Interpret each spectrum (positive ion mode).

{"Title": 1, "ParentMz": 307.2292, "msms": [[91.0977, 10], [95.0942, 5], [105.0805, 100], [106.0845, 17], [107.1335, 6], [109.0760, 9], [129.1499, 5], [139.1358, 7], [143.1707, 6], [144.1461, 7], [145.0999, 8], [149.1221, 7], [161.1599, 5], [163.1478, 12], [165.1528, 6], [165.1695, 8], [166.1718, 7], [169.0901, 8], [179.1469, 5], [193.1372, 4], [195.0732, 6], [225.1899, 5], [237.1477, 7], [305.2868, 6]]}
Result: No formula scored well. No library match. It comes off at 6.8 min.

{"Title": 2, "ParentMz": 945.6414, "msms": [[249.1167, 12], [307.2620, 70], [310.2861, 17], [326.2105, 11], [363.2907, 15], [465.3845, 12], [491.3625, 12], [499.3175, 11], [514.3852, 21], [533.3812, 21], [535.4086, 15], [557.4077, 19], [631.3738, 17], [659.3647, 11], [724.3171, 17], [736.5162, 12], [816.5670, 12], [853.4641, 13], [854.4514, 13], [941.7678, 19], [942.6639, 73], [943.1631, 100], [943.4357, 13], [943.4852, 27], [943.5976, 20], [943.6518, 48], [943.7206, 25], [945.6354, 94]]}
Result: Best ion formula, uncertain: C51H94O13P+. It comes off at 10.1 min.

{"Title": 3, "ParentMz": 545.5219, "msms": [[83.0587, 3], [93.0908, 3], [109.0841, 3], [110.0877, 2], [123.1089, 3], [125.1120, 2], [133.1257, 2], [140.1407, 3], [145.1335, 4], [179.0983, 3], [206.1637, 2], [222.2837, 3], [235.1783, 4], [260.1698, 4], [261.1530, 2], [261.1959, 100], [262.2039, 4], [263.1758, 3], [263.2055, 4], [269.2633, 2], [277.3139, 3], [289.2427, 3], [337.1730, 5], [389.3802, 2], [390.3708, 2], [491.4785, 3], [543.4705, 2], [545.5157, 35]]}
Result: Ranked ion formulas (unconfirmed): C32H69N2O4+, score 0.12. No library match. It comes off at 10.5 min.

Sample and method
Species: Homo sapiens
Acquired on: maXis
Study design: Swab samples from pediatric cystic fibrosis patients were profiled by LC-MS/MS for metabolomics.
Method: maXis LC-MS/MS
Clinical group: pediatric cystic fibrosis
Title: Pediatric CF samples
Repository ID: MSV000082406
